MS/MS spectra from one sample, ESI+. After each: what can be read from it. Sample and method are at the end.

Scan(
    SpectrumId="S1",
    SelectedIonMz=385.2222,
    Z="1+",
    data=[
    (71.0495,12.78,"C4H7O+"),
    (79.0545,15.93,"C6H7+"),
    (81.0701,31.15,"C6H9+"),
    (83.0858,71.48,"C6H11+"),
    (91.0543,9.88,"C7H7+"),
    (93.0700,20.29,"C7H9+"),
    (95.0495,11.45,"C6H7O+"),
    (95.0856,100.00,"C7H11+"),
    (97.0650,15.67,"C6H9O+"),
    (97.1013,34.23,"C7H13+"),
    (99.0443,17.10,"C5H7O2+"),
    (107.0856,21.85,"C8H11+"),
    (109.0650,9.63,"C7H9O+"),
    (109.1013,59.03,"C8H13+"),
    (111.0806,31.79,"C7H11O+"),
    (113.0961,15.55,"C7H13O+"),
    (119.0856,10.85,"C9H11+"),
    (123.0805,14.75,"C8H11O+"),
    (125.0963,40.53,"C8H13O+"),
    (135.0806,10.20,"C9H11O+"),
    (141.0912,9.46,"C8H13O2+"),
    (159.1017,11.10,"C8H15O3+"),
    (173.1174,14.69,"C9H17O3+"),
    (175.0970,32.86,"C8H15O4+"),
    (189.1124,29.49,"C9H17O4+"),
    (213.1120,12.60,"C11H17O4+"),
    (227.1274,11.10,"C12H19O4+"),
    (385.2218,78.37,"C20H33O7+ (precursor)")
]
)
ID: Ion formula probably C20H33O7+. This ion alone may not settle the call. Estimated probability 0.73. Observed at 615 s.

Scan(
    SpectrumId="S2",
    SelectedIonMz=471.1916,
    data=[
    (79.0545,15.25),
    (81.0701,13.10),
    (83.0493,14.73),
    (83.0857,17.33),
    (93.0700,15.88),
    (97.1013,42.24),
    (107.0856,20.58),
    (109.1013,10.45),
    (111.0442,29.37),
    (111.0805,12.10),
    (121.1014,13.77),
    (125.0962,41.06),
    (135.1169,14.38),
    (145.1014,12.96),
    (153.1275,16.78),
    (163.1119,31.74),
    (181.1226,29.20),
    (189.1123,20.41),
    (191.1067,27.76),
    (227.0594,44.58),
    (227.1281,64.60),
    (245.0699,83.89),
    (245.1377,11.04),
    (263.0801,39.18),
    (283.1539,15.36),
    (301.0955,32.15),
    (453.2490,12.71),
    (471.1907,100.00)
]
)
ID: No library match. Formula candidates: C19H37O9P2+ 0.14. Fragments with one fitting formula: 163.1119 C11H15O+, 153.1275 C10H17O+, 145.1014 C11H13+, 135.1169 C10H15+, 125.0962 C8H13O+, 121.1014 C9H13+, 111.0805 C7H11O+, 111.0442 C6H7O2+, 109.1013 C8H13+, 107.0856 C8H11+, 97.1013 C7H13+, 93.0700 C7H9+, 83.0857 C6H11+, 83.0493 C5H7O+, 81.0701 C6H9+, 79.0545 C6H7+. Observed at 605 s.

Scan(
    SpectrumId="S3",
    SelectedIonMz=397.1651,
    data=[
    (79.0545,29.86,"C6H7+"),
    (81.0701,38.76,"C6H9+"),
    (83.0857,32.78,"C6H11+"),
    (93.0700,14.73,"C7H9+"),
    (97.1013,99.84,"C7H13+"),
    (101.0598,8.83,"C5H9O2+"),
    (107.0857,36.94,"C8H11+"),
    (109.1013,14.63,"C8H13+"),
    (123.0442,42.57,"C7H7O2+"),
    (125.0963,100.00,"C8H13O+"),
    (135.0806,13.65,"C9H11O+"),
    (147.0442,32.89,"C9H7O2+"),
    (149.0964,11.55,"C10H13O+"),
    (153.0912,17.40,"C9H13O2+"),
    (163.0393,8.50,"C9H7O3+"),
    (165.0549,12.09,"C9H9O3+"),
    (171.1019,19.61,"C9H15O3+"),
    (175.0393,80.74,"C10H7O3+"),
    (177.0549,15.69,"C10H9O3+"),
    (189.0551,15.83,"C11H9O3+"),
    (189.1124,95.06,"C9H17O4+"),
    (205.0500,10.53,"C11H9O4+"),
    (209.1177,22.36,"C12H17O3+"),
    (227.1282,47.13,"C12H19O4+"),
    (245.1172,50.67,"C15H17O3+"),
    (245.1392,21.83),
    (327.0865,23.42,"C18H15O6+"),
    (397.1662,35.33,"C23H25O6+ (precursor)")
]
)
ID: Ion formula probably C23H25O6+. Estimated probability 0.56. Observed at 599 s.

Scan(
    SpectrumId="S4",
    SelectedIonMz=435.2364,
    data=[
    (79.0546,17.51,"C6H7+"),
    (81.0700,20.19,"C6H9+"),
    (93.0701,19.21,"C7H9+"),
    (95.0493,14.35,"C6H7O+"),
    (95.0855,20.84,"C7H11+"),
    (97.0648,15.38,"C6H9O+"),
    (97.1012,30.61,"C7H13+"),
    (99.0441,21.17,"C5H7O2+"),
    (107.0857,26.82,"C8H11+"),
    (109.0650,18.38,"C7H9O+"),
    (119.0858,15.24,"C9H11+"),
    (123.0806,18.10,"C8H11O+"),
    (125.0963,56.38,"C8H13O+"),
    (126.0996,15.66),
    (133.1014,16.27,"C10H13+"),
    (135.0802,17.31,"C9H11O+"),
    (189.1123,19.48,"C9H17O4+"),
    (227.1282,28.62,"C12H19O4+"),
    (229.1342,16.04),
    (235.0957,20.76),
    (251.1258,41.01,"C12H20NaO4+"),
    (291.1927,71.28,"C16H28NaO3+"),
    (293.1361,31.89,"C14H22NaO5+"),
    (319.1520,37.89,"C16H24NaO5+"),
    (335.1828,32.56,"C17H28NaO5+"),
    (347.2200,26.52,"C19H32NaO4+"),
    (377.2318,70.98),
    (417.2686,100.00)
]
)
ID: Ion formula probably C22H36NaO7+. Estimated probability 0.69. Observed at 603 s.

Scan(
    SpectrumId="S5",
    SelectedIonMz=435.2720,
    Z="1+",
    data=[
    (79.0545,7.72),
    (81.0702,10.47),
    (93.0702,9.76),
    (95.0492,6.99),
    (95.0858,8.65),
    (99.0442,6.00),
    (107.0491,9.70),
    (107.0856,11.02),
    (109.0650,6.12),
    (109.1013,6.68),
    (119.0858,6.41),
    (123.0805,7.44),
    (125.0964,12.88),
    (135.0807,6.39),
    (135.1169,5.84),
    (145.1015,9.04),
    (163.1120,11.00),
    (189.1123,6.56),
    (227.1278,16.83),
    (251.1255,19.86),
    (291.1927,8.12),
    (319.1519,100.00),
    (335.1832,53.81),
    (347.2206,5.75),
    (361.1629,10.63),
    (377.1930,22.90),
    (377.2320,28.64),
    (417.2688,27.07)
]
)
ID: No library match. Formula candidates: C23H40NaO6+ 0.13. Fragments with one fitting formula: 163.1120 C11H15O+, 145.1015 C11H13+, 135.1169 C10H15+, 135.0807 C9H11O+, 125.0964 C8H13O+, 123.0805 C8H11O+, 119.0858 C9H11+, 109.1013 C8H13+, 109.0650 C7H9O+, 107.0856 C8H11+, 107.0491 C7H7O+, 99.0442 C5H7O2+, 95.0858 C7H11+, 95.0492 C6H7O+, 93.0702 C7H9+, 81.0702 C6H9+, 79.0545 C6H7+. Observed at 597 s.

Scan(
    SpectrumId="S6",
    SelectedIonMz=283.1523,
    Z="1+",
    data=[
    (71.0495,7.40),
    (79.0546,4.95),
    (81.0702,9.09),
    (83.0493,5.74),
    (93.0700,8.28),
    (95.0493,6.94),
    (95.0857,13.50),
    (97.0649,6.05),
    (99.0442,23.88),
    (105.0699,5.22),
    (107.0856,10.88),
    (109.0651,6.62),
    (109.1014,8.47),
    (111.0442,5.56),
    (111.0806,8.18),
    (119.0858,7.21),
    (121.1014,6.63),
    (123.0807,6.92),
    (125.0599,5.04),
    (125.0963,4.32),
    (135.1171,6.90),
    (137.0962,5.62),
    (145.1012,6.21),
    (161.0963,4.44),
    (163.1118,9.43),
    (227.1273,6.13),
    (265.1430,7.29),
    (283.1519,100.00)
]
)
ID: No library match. Formula candidates: C13H24NaO5+ 0.26. Losses from the precursor: H2O to 265.1430. Fragments with one fitting formula: 163.1118 C11H15O+, 145.1012 C11H13+, 137.0962 C9H13O+, 125.0963 C8H13O+, 125.0599 C7H9O2+, 123.0807 C8H11O+, 121.1014 C9H13+, 119.0858 C9H11+, 111.0806 C7H11O+, 111.0442 C6H7O2+, 109.1014 C8H13+, 107.0856 C8H11+, 105.0699 C8H9+, 99.0442 C5H7O2+, 97.0649 C6H9O+, 95.0857 C7H11+, 95.0493 C6H7O+, 93.0700 C7H9+, 83.0493 C5H7O+, 81.0702 C6H9+, 79.0546 C6H7+, 71.0495 C4H7O+. Observed at 603 s.

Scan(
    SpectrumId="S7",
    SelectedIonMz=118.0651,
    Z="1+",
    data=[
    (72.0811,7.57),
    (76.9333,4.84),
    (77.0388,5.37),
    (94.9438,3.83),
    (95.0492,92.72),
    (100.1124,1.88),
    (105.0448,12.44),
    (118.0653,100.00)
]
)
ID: Ion formula probably C8H8N+. Observed at 608 s.

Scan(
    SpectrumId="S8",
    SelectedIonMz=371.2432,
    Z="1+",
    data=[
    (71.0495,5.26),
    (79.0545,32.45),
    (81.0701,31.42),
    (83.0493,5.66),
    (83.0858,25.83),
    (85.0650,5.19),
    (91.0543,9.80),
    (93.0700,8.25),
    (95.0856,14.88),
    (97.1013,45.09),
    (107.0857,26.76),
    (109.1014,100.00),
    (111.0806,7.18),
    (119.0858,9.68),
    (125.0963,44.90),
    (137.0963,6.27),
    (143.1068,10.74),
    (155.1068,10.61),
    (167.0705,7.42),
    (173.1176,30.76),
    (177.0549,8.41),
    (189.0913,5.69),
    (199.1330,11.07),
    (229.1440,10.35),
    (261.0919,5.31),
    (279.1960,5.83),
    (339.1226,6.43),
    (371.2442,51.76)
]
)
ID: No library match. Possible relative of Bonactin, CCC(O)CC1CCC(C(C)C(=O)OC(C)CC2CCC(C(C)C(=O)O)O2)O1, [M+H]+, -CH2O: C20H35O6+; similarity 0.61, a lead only. Formula candidates: C20H35O6+ 0.87. Top candidate: [M+H]+ of C20H34O6. If C20H35O6+: peaks explained: 279.1960 C17H27O3+, 229.1440 C12H21O4+, 199.1330 C11H19O3+, 189.0913 C12H13O2+, 177.0549 C10H9O3+, 173.1176 C9H17O3+, 167.0705 C9H11O3+, 155.1068 C9H15O2+, 143.1068 C8H15O2+, 137.0963 C9H13O+, 125.0963 C8H13O+, 119.0858 C9H11+, 111.0806 C7H11O+, 109.1014 C8H13+, 107.0857 C8H11+, 97.1013 C7H13+, 95.0856 C7H11+, 93.0700 C7H9+, 91.0543 C7H7+, 85.0650 C5H9O+, 83.0858 C6H11+, 83.0493 C5H7O+, 81.0701 C6H9+, 79.0545 C6H7+, 71.0495 C4H7O+. Observed at 614 s.

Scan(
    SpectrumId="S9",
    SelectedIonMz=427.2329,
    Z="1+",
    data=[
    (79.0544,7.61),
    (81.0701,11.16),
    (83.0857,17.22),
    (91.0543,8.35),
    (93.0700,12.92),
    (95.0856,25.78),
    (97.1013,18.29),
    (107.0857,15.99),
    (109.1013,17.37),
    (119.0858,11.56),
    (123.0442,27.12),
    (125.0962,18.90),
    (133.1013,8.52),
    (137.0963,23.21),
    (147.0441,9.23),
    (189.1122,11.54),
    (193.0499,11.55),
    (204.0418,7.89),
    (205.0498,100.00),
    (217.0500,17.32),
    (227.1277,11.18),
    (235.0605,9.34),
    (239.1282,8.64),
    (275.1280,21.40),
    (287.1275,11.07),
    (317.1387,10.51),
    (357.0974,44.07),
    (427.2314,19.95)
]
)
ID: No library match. No confident formula. Fragments with one fitting formula: 137.0963 C9H13O+, 133.1013 C10H13+, 125.0962 C8H13O+, 123.0442 C7H7O2+, 119.0858 C9H11+, 109.1013 C8H13+, 107.0857 C8H11+, 97.1013 C7H13+, 95.0856 C7H11+, 93.0700 C7H9+, 91.0543 C7H7+, 83.0857 C6H11+, 81.0701 C6H9+, 79.0544 C6H7+. Observed at 616 s.

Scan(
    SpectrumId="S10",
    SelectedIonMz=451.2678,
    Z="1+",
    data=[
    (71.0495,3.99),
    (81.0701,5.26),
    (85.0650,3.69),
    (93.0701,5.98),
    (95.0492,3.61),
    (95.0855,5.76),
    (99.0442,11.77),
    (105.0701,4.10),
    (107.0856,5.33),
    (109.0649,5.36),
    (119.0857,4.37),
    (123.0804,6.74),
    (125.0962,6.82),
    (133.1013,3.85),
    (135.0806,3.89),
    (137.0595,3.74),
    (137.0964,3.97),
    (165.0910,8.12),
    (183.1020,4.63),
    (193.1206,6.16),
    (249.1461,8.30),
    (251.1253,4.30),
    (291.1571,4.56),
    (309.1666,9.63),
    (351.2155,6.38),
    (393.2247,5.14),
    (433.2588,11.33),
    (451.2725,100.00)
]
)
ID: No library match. No confident formula. Losses from the precursor: H2O to 433.2588. Fragments with one fitting formula: 137.0964 C9H13O+, 135.0806 C9H11O+, 133.1013 C10H13+, 125.0962 C8H13O+, 123.0804 C8H11O+, 119.0857 C9H11+, 109.0649 C7H9O+, 107.0856 C8H11+, 105.0701 C8H9+, 99.0442 C5H7O2+, 95.0855 C7H11+, 95.0492 C6H7O+, 93.0701 C7H9+, 85.0650 C5H9O+, 81.0701 C6H9+, 71.0495 C4H7O+. Observed at 616 s.

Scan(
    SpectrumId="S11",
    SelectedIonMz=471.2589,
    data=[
    (79.0545,22.35,"C6H7+"),
    (81.0701,22.06,"C6H9+"),
    (83.0494,20.25,"C5H7O+"),
    (83.0858,24.98,"C6H11+"),
    (93.0701,24.50,"C7H9+"),
    (97.1013,61.43,"C7H13+"),
    (107.0856,33.52,"C8H11+"),
    (109.1013,22.96,"C8H13+"),
    (111.0442,43.31,"C6H7O2+"),
    (111.0804,19.59,"C7H11O+"),
    (121.1013,23.49,"C9H13+"),
    (125.0963,63.92,"C8H13O+"),
    (135.1170,23.36,"C10H15+"),
    (151.0756,24.96,"C9H11O2+"),
    (153.1276,25.22,"C10H17O+"),
    (163.1120,44.73,"C11H15O+"),
    (181.1225,43.31,"C11H17O2+"),
    (189.1124,33.23,"C9H17O4+"),
    (191.1068,44.04,"C12H15O2+"),
    (227.0594,44.34),
    (227.1282,100.00,"C12H19O4+"),
    (245.0699,82.32),
    (263.0803,36.38),
    (283.1539,24.82,"C15H23O5+"),
    (301.0956,32.08),
    (447.3477,19.35),
    (453.2493,20.53,"C24H37O8+"),
    (471.2581,53.86,"C24H39O9+ (precursor)")
]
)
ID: Likely formula C24H38O9 ([M+H]+, ion C24H39O9+). Estimated probability 0.76. Observed at 606 s.

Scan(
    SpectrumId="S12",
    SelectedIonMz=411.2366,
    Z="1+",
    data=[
    (71.0495,3.36,"C4H7O+"),
    (79.0545,8.78,"C6H7+"),
    (81.0701,11.71,"C6H9+"),
    (83.0494,5.30,"C5H7O+"),
    (83.0858,6.09,"C6H11+"),
    (85.0651,3.99,"C5H9O+"),
    (93.0701,11.18,"C7H9+"),
    (95.0493,3.87,"C6H7O+"),
    (95.0857,8.16,"C7H11+"),
    (97.0650,4.78,"C6H9O+"),
    (97.1013,15.66,"C7H13+"),
    (105.0700,4.31,"C8H9+"),
    (107.0857,10.52,"C8H11+"),
    (109.0651,4.50,"C7H9O+"),
    (109.1015,5.46,"C8H13+"),
    (111.0806,4.05,"C7H11O+"),
    (119.0858,4.45,"C9H11+"),
    (121.1013,12.43,"C9H13+"),
    (123.0805,6.64,"C8H11O+"),
    (125.0963,18.04,"C8H13O+"),
    (135.0807,4.03,"C9H11O+"),
    (139.1119,5.22,"C9H15O+"),
    (149.0963,5.22,"C10H13O+"),
    (189.1122,10.24,"C9H17O4+"),
    (195.0997,5.86),
    (203.1275,4.76,"C10H19O4+"),
    (227.1279,7.84,"C12H19O4+"),
    (411.2364,100.00,"C22H35O7+ (precursor)")
]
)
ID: Ion formula probably C22H35O7+. This ion alone may not settle the call. Estimated probability 0.81. Observed at 615 s.

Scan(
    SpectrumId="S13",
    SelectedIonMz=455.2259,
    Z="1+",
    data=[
    (79.0545,0.53),
    (81.0702,0.67,"C6H9+"),
    (83.0857,1.53,"C6H11+"),
    (93.0699,0.68,"C7H9+"),
    (97.1013,5.36,"C7H13+"),
    (107.0857,1.66,"C8H11+"),
    (125.0962,6.15,"C8H13O+"),
    (135.0805,0.60,"C9H11O+"),
    (153.0911,0.58),
    (171.1020,0.92,"C9H15O3+"),
    (189.1123,4.89,"C9H17O4+"),
    (211.0945,14.89,"C9H16NaO4+"),
    (229.0920,0.86,"C7H17O8+"),
    (245.1384,4.04,"C12H21O5+"),
    (247.1031,0.64),
    (267.1204,13.27,"C12H20NaO5+"),
    (285.1169,0.57),
    (455.2257,100.00,"C21H36NaO9+ (precursor)")
]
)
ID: Ion formula probably C21H36NaO9+. Observed at 598 s.

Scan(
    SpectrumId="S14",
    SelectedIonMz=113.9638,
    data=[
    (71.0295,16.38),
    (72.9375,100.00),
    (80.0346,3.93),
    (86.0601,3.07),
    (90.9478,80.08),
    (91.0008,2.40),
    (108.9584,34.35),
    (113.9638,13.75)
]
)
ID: Probably not a sample metabolite as such: iron adduct ion, FeC2H4NO+. Estimated probability 0.97. Observed at 611 s.

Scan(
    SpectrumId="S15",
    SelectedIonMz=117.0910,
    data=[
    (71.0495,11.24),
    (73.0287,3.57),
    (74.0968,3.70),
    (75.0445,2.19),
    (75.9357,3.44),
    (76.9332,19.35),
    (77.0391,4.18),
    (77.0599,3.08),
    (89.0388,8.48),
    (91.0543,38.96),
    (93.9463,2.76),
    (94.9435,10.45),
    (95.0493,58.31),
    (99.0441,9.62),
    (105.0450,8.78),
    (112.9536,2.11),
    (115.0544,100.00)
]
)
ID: Likely formula C6H12O2 ([M+H]+, ion C6H13O2+). Observed at 612 s.

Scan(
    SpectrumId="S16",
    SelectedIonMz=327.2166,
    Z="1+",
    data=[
    (71.0496,8.98,"C4H7O+"),
    (81.0701,17.24,"C6H9+"),
    (85.0650,7.89,"C5H9O+"),
    (93.0700,16.25,"C7H9+"),
    (95.0857,12.55,"C7H11+"),
    (97.0649,20.87,"C6H9O+"),
    (99.0806,10.96,"C6H11O+"),
    (105.0701,9.78,"C8H9+"),
    (107.0856,16.89,"C8H11+"),
    (109.0649,10.70,"C7H9O+"),
    (109.1013,9.67,"C8H13+"),
    (111.0805,8.39,"C7H11O+"),
    (119.0857,10.51,"C9H11+"),
    (121.1013,10.24,"C9H13+"),
    (123.0805,10.27,"C8H11O+"),
    (125.0962,9.42,"C8H13O+"),
    (127.1119,23.83,"C8H15O+"),
    (133.1013,9.59,"C10H13+"),
    (135.1171,8.55,"C10H15+"),
    (137.0599,13.22,"C8H9O2+"),
    (145.1014,13.10,"C11H13+"),
    (151.1120,12.82,"C10H15O+"),
    (155.1068,16.49,"C9H15O2+"),
    (163.1120,100.00,"C11H15O+"),
    (165.1278,8.54,"C11H17O+"),
    (231.1752,9.22,"C16H23O+"),
    (249.1851,70.31,"C16H25O2+"),
    (291.1950,9.41,"C18H27O3+")
]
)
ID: Likely formula C18H30O5 ([M+H]+, ion C18H31O5+). Estimated probability 0.86. Observed at 596 s.

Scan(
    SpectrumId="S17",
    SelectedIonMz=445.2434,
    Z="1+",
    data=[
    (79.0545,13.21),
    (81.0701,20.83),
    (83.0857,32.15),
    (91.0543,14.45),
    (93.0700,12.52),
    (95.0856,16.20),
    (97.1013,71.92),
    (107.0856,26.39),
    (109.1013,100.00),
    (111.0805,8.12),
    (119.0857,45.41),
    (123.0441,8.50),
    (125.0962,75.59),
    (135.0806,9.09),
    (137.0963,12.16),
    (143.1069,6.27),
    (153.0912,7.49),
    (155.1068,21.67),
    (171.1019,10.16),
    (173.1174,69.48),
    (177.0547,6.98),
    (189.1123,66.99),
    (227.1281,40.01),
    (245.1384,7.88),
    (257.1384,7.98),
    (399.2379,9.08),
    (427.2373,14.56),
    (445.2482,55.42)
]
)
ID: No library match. Formula candidates: C22H37O9+ 0.88. If C22H37O9+: peaks explained: 399.2379 C21H35O7+, 257.1384 C13H21O5+, 245.1384 C12H21O5+, 227.1281 C12H19O4+, 189.1123 C9H17O4+, 177.0547 C10H9O3+, 173.1174 C9H17O3+, 171.1019 C9H15O3+, 155.1068 C9H15O2+, 153.0912 C9H13O2+, 143.1069 C8H15O2+, 137.0963 C9H13O+, 135.0806 C9H11O+, 125.0962 C8H13O+, 123.0441 C7H7O2+, 119.0857 C9H11+, 111.0805 C7H11O+, 109.1013 C8H13+, 107.0856 C8H11+, 97.1013 C7H13+, 95.0856 C7H11+, 93.0700 C7H9+, 91.0543 C7H7+, 83.0857 C6H11+, 81.0701 C6H9+, 79.0545 C6H7+. Observed at 609 s.

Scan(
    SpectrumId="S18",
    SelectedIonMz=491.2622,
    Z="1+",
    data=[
    (81.0701,6.32,"C6H9+"),
    (93.0700,5.61,"C7H9+"),
    (95.0492,4.11,"C6H7O+"),
    (95.0856,6.50,"C7H11+"),
    (99.0441,4.38,"C5H7O2+"),
    (105.0703,3.81,"C8H9+"),
    (107.0856,6.87,"C8H11+"),
    (109.0648,5.28,"C7H9O+"),
    (109.1013,4.08,"C8H13+"),
    (119.0856,4.75,"C9H11+"),
    (121.1011,4.50,"C9H13+"),
    (123.0806,4.20,"C8H11O+"),
    (125.0961,6.38,"C8H13O+"),
    (133.1013,5.23,"C10H13+"),
    (135.0806,4.66,"C9H11O+"),
    (145.1015,3.94,"C11H13+"),
    (149.0965,3.39,"C10H13O+"),
    (151.0736,4.12,"C7H12NaO2+"),
    (161.0965,3.19,"C11H13O+"),
    (163.1116,4.73,"C11H15O+"),
    (165.0905,3.33,"C10H13O2+"),
    (251.1257,13.64,"C12H20NaO4+"),
    (309.1674,3.45,"C15H26NaO5+"),
    (335.1830,49.49,"C17H28NaO5+"),
    (349.1988,3.50,"C18H30NaO5+"),
    (377.1947,6.92),
    (473.2458,5.53),
    (491.2624,100.00,"C25H40NaO8+ (precursor)")
]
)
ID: Ion formula probably C25H40NaO8+. Estimated probability 0.63. Observed at 617 s.

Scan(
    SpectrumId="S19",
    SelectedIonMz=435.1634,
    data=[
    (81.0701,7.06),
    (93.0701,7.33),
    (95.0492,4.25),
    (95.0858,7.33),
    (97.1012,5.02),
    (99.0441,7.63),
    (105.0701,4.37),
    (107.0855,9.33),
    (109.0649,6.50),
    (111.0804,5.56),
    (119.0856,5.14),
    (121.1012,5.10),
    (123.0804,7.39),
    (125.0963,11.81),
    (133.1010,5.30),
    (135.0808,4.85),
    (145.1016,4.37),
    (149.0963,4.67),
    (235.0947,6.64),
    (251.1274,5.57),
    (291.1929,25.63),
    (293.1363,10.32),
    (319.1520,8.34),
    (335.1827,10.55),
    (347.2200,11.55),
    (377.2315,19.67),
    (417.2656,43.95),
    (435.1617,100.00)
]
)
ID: Ion formula probably C22H27O9+. This ion alone may not settle the call. Observed at 605 s.

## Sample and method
Organism or sample type: Solanum lycopersicum
Mass spectrometer: Q Exactive
Study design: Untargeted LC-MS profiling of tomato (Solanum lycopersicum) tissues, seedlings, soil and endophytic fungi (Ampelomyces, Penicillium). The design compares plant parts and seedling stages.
Run details: extract: methanol-water (1:1); material: Locular Tissue; method: Scherzo column, positive ESI, Q Exactive
Title: Tomato Endophyte Positive Mode
